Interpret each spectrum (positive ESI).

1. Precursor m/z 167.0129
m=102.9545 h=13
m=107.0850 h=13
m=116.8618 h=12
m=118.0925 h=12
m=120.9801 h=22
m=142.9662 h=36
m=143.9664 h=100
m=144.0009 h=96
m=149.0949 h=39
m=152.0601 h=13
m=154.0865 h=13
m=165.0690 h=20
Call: Reads as inorganic or metal-containing ion. A better scan would help confirm this. Retention 1.0 min.

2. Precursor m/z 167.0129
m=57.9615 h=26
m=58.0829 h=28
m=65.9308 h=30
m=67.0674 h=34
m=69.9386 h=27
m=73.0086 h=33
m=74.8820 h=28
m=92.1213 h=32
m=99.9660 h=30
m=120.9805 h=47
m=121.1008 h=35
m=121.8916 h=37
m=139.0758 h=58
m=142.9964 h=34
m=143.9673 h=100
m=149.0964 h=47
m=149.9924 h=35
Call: Reads as inorganic or metal-containing ion. A better scan would help confirm this. Retention 1.8 min.

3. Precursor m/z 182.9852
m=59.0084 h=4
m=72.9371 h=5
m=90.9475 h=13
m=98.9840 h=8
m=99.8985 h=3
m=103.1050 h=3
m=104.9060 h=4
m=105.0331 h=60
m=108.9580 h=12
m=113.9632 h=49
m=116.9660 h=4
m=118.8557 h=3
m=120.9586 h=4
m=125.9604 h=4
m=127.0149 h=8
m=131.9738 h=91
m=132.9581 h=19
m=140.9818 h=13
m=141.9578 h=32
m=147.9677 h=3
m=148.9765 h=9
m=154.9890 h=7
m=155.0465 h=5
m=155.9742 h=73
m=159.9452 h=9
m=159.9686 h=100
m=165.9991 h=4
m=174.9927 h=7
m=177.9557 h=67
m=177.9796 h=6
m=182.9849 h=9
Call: Reads as inorganic or metal-containing ion. Retention 1.3 min.

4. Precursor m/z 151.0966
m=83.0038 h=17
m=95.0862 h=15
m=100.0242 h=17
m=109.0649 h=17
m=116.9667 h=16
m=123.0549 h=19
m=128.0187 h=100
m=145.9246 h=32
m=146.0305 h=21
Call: The ion is C6H15O4+. A better scan would help confirm this. Retention 1.0 min.

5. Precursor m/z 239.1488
m=87.0437 h=3
m=89.0593 h=100 C4H9O2+
m=107.0697 h=10 C4H11O3+
m=133.0856 h=71 C6H13O3+
m=135.9051 h=1
m=138.1753 h=1
m=151.0965 h=9 C6H15O4+ loss of C4H8O2
m=159.0014 h=2
m=177.1115 h=5 C8H17O4+ loss of C2H6O2
m=191.0838 h=1
m=195.1213 h=5 C8H19O5+ loss of C2H4O
m=200.9172 h=1
m=215.9156 h=4
m=218.9293 h=6
m=228.9836 h=2
m=239.1483 h=12 C10H23O6+ precursor
Call: [M+H]+ of C10H22O6; best candidate, uncertain: pentaethylene glycol, OCCOCCOCCOCCOCCO. Likely class: Organooxygen compounds. Retention 2.1 min.
Possible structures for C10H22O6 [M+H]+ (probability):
- pentaethylene glycol, OCCOCCOCCOCCOCCO (0.61)
- other (0.39)

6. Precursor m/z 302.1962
m=62.0030 h=1
m=81.8982 h=1
m=81.9632 h=1
m=97.9632 h=1
m=102.0909 h=47 C5H12NO+
m=113.9135 h=1
m=123.1165 h=17 C9H15+
m=128.1065 h=1
m=139.0710 h=1
m=143.8224 h=1
m=184.1687 h=3 C11H22NO+
m=246.8092 h=1
m=302.1953 h=100 C15H28NO5+ precursor
Call: [M+H]+ of C15H27NO5; best candidate, uncertain: CC1(C)CC(OC(=O)CCC(=O)O)CC(C)(C)N1CCO. Retention 1.9 min.
Possible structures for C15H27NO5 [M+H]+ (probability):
- CC1(C)CC(OC(=O)CCC(=O)O)CC(C)(C)N1CCO (0.64)
- CC1(C)CC(O)CC(C)(C)N1CCOC(=O)CCC(=O)O (0.05)
- CCON1C(C)(C)CC(OC(=O)CCC(=O)O)CC1(C)C (0.04)
- CC(O)N1C(C)(C)CC(OC(=O)CCC(=O)O)CC1(C)C (0.03)
- other (0.24)

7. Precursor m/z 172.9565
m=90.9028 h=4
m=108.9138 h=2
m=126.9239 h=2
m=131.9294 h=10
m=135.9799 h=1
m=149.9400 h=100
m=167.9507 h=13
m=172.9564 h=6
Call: Reads as inorganic or metal-containing ion. Retention 1.7 min.

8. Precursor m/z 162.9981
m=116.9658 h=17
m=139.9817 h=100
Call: Reads as inorganic or metal-containing ion. Retention 1.6 min.

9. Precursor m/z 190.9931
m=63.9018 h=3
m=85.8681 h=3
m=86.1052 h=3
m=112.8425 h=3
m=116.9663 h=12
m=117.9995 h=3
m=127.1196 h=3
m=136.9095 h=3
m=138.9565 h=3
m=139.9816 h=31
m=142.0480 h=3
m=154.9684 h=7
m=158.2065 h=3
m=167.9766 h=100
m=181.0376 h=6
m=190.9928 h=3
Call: Reads as inorganic or metal-containing ion. Retention 1.9 min.

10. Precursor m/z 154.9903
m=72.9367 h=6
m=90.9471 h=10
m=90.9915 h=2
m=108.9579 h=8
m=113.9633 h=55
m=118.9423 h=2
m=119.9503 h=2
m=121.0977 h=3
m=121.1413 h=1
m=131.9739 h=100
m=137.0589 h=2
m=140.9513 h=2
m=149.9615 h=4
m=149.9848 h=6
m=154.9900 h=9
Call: Reads as inorganic or metal-containing ion. Retention 1.7 min.

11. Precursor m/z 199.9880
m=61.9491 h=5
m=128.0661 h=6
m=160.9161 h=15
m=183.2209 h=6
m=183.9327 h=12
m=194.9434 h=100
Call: Reads as inorganic or metal-containing ion. Retention 1.1 min.

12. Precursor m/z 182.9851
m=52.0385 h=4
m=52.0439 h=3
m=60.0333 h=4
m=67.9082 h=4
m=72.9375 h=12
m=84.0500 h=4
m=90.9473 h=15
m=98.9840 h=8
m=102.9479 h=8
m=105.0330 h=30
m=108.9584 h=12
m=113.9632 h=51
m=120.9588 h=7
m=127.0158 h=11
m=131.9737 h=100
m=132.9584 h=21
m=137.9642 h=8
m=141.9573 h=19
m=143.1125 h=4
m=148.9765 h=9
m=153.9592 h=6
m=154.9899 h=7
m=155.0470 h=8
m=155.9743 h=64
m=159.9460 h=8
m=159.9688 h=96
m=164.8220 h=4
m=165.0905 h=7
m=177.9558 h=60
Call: Reads as inorganic or metal-containing ion. Retention 2.0 min.

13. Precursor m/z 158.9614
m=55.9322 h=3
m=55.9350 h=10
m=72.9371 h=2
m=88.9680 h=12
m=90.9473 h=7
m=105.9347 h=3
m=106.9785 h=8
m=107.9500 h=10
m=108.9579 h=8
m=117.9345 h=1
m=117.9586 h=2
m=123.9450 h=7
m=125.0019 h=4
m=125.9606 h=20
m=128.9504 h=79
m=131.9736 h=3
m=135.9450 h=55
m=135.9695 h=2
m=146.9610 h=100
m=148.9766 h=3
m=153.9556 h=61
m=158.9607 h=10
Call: Reads as inorganic or metal-containing ion. Retention 1.6 min.

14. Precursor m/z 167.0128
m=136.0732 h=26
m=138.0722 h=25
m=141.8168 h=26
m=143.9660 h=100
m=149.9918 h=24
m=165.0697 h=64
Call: Reads as inorganic or metal-containing ion. A better scan would help confirm this. Retention 1.4 min.

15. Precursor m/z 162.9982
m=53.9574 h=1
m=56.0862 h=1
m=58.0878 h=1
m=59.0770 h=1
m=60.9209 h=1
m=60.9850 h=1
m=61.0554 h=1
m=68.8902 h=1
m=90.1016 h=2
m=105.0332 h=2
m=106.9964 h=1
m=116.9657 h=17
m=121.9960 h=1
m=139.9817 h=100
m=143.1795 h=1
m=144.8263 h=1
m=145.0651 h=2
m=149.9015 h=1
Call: Reads as inorganic or metal-containing ion. Retention 1.2 min.

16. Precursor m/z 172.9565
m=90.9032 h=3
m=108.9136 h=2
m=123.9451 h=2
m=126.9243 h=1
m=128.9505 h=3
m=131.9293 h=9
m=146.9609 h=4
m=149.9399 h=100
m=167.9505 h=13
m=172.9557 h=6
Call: Reads as inorganic or metal-containing ion. Retention 1.1 min.

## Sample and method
Mass spectrometer: LTQ Orbitrap Elite
This injection: run type: blank
Project: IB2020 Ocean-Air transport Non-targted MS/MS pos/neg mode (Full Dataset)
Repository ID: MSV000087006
